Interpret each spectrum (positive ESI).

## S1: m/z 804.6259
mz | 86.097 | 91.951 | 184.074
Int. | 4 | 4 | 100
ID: Probably PC 37:1, C45H88NO8P, as [M+H]+. What was isolated is the M+2 isotope of that ion. Estimated probability 0.72. It comes off at 12.8 min. Energy setting: 27.5.

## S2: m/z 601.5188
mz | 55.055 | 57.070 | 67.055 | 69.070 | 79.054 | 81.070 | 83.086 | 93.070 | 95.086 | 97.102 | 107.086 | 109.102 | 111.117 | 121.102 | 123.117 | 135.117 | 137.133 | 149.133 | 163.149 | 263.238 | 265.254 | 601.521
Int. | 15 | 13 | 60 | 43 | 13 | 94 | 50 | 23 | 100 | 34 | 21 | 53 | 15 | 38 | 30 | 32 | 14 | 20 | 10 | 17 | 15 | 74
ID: Likely formula C39H70O5 ([M+H-H2O]+, ion C39H69O4+). Estimated probability 0.90. It comes off at 12.9 min. Energy setting: 27.5.
Assigned peaks: 55.055 = C4H7+; 57.070 = C4H9+; 67.055 = C5H7+; 69.070 = C5H9+; 79.054 = C6H7+; 81.070 = C6H9+; 83.086 = C6H11+; 93.070 = C7H9+; 95.086 = C7H11+; 97.102 = C7H13+; 107.086 = C8H11+; 109.102 = C8H13+; 111.117 = C8H15+; 121.102 = C9H13+; 123.117 = C9H15+; 135.117 = C10H15+; 137.133 = C10H17+; 149.133 = C11H17+; 163.149 = C12H19+; 263.238 = C18H31O+; 265.254 = C18H33O+; 601.521 = C39H69O4+ (precursor)

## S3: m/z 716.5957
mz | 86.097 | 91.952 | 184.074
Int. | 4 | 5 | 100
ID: Probably PC O-33:0, C41H84NO7P, as [M+H-H2O]+. Estimated probability 0.71. It comes off at 12.8 min. Energy setting: 27.5.
Assigned peaks: 86.097 = C5H12N+; 184.074 = C5H15NO4P+

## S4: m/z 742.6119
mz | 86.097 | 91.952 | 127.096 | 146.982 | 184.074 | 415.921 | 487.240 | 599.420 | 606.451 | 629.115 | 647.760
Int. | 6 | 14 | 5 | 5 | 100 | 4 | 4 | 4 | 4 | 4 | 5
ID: Tentative composition C43H85NO6P+. Another ion of the same compound would help confirm this. Estimated probability 0.68. It comes off at 12.7 min. Energy setting: 27.5.
Assigned peaks: 86.097 = C5H12N+; 184.074 = C5H15NO4P+

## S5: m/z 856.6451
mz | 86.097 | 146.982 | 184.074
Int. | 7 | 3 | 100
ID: Tentatively the lipid PC 40:3;O (C48H90NO9P, [M+H]+). Estimated probability 0.64. It comes off at 12.8 min. Energy setting: 27.5.
Assigned peaks: 86.097 = C5H12N+; 184.074 = C5H15NO4P+

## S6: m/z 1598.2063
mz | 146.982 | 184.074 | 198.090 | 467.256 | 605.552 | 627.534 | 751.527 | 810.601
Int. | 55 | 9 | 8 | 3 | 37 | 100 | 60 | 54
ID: The ion is C88H172N2NaO16P2+. Another ion of the same compound would help confirm this. Much of the strong signal is not assigned to this ion. It comes off at 13.0 min. Energy setting: 27.5.

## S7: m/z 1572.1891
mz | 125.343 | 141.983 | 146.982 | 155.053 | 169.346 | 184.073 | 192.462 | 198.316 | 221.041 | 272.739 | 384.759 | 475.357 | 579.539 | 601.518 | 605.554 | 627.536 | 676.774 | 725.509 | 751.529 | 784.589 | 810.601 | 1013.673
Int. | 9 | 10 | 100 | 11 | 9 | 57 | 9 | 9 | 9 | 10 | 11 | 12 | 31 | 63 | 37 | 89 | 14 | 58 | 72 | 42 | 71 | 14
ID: Tentative composition C88H169N2O16P2+. Another ion of the same compound would help confirm this. Much of the strong signal is not assigned to this ion. It comes off at 12.9 min. Energy setting: 27.5.

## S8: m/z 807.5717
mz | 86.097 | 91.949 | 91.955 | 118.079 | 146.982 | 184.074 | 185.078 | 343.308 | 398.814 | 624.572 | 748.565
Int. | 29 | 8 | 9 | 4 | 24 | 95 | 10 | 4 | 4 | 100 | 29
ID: Probably PC 38:6, C46H80NO8P, as [M+H]+. What was isolated is the M+1 isotope of that ion. Estimated probability 0.77. The spectrum may be mixed. It comes off at 12.8 min. Energy setting: 27.5.

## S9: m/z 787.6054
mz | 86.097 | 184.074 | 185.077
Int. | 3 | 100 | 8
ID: The ion is C44H85NO8P+. What was isolated is the M+1 isotope of that ion. Estimated probability 0.97. It comes off at 12.9 min. Energy setting: 27.5.

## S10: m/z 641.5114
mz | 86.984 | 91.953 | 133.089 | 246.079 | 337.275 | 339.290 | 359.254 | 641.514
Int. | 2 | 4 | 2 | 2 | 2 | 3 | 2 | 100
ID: The ion is C39H70NaO5+. Another ion of the same compound would help confirm this. Estimated probability 0.98. It comes off at 12.9 min. Energy setting: 27.5.
Assigned peaks: 86.984 = C4NaO+; 359.254 = C21H36NaO3+; 641.514 = C39H70NaO5+ (precursor)

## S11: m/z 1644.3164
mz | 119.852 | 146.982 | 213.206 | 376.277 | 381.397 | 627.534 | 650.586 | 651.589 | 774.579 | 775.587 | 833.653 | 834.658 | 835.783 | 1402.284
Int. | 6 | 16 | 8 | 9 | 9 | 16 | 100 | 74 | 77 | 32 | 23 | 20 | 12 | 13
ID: Tentative composition C94H182N4NaO12P2+. Another ion of the same compound would help confirm this. Much of the strong signal is not assigned to this ion. It comes off at 13.1 min. Energy setting: 27.5.

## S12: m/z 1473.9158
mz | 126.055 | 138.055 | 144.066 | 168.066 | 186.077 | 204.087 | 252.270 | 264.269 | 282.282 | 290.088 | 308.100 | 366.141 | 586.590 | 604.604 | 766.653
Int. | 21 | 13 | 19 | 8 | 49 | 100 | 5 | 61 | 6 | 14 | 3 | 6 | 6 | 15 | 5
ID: Tentative composition C71H133N4O27+. Estimated probability 0.57. It comes off at 12.7 min. Energy setting: 27.5.
Assigned peaks: 126.055 = C6H8NO2+; 138.055 = C7H8NO2+; 144.066 = C6H10NO3+; 168.066 = C8H10NO3+; 186.077 = C8H12NO4+; 204.087 = C8H14NO5+; 252.270 = C17H34N+; 264.269 = C18H34N+; 282.282 = C18H36NO+; 290.088 = C11H16NO8+; 366.141 = C14H24NO10+

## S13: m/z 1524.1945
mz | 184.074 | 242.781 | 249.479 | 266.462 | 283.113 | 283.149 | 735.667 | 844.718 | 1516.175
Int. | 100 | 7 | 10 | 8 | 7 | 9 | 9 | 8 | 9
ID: Probably PC 34:0, C42H84NO8P, as [2M+H]+. Another ion of the same compound would help confirm this. Estimated probability 0.82. It comes off at 12.8 min. Energy setting: 27.5.
Assigned peaks: 184.074 = C5H15NO4P+

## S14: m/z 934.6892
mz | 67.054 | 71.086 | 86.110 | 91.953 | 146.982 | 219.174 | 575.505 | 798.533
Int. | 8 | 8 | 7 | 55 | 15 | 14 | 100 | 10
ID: By mass alone: 71.086 C5H11+, 67.054 C5H7+. It comes off at 12.8 min. Energy setting: 27.5.

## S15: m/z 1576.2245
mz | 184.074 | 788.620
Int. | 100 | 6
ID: Probably PC 36:1, C44H86NO8P, as [2M+H]+. Another ion of the same compound would help confirm this. Estimated probability 0.88. It comes off at 12.9 min. Energy setting: 27.5.
Assigned peaks: 184.074 = C5H15NO4P+

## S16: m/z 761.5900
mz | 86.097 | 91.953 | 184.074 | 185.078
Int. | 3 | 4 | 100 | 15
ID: Probably PC 34:1, C42H82NO8P, as [M+H]+. What was isolated is the M+1 isotope of that ion. Estimated probability 0.87. It comes off at 13.0 min. Energy setting: 27.5.

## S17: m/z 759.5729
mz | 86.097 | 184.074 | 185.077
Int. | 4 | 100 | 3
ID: Lipid PC 34:2 (C42H80NO8P, [M+H]+); chains and positions are not fixed. What was isolated is the M+1 isotope of that ion. Estimated probability 0.92. The spectrum may be mixed. It comes off at 13.0 min. Energy setting: 27.5.

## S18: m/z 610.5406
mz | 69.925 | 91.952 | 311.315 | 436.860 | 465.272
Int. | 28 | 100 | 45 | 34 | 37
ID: Likely inorganic or metal-containing ion. Estimated probability 0.65. It comes off at 12.9 min. Energy setting: 27.5.

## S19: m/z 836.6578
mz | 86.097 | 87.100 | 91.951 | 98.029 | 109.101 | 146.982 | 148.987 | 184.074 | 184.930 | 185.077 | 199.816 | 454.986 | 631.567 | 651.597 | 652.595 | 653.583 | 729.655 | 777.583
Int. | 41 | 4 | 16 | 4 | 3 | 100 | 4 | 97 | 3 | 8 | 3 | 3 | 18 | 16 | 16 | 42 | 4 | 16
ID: By mass alone: 86.097 C5H12N+. The spectrum may be mixed. It comes off at 13.0 min. Energy setting: 27.5.

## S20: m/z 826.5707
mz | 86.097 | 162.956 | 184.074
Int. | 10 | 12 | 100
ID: Probably PC 36:1, C44H86NO8P, as [M+K]+. Another ion of the same compound would help confirm this. Estimated probability 0.89. The spectrum may be mixed. It comes off at 12.9 min. Energy setting: 27.5.
Assigned peaks: 86.097 = C5H12N+; 162.956 = C2H5KO4P+

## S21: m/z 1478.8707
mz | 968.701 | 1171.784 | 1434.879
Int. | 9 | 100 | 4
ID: Likely formula C71H129N3O27 ([M+Na]+, ion C71H129N3NaO27+). Estimated probability 0.83. It comes off at 12.7 min. Energy setting: 27.5.
Chance of each structure for C71H129N3O27 [M+Na]+: CCCCCCCCCCCCCC=CC(O)C(COC1OC(CO)C(OC2OC(CO)C(OC3OC(CO)C(O)C(O)C3NC(C)=O)C(OC3(C(=O)O)CC(O)C(NC(=O)CO)C(C(O)C(O)CO)O3)C2O)C(O)C1O)NC(=O)CCCCCCCCCCCCCCCCCCCCC (46%); none of these (54%)

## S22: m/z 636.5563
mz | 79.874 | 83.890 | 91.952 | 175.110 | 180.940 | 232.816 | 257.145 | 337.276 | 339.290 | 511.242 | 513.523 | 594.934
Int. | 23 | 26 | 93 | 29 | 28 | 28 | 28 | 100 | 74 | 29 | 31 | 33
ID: Tentative composition C39H74NO5+. It comes off at 12.9 min. Energy setting: 27.5.

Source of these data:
Organism: Mus musculus
Acquired on: Thermo Q Exactive Orbitrap
Material: blood plasma
Medium: control diet
Treatment: dimethyl fumarate
Sample: chromatography: Reversed phase; Thermo Acclaim C30 (150 x 2.1mm,3um); sample source: Plasma; diet: ctrl
Dataset: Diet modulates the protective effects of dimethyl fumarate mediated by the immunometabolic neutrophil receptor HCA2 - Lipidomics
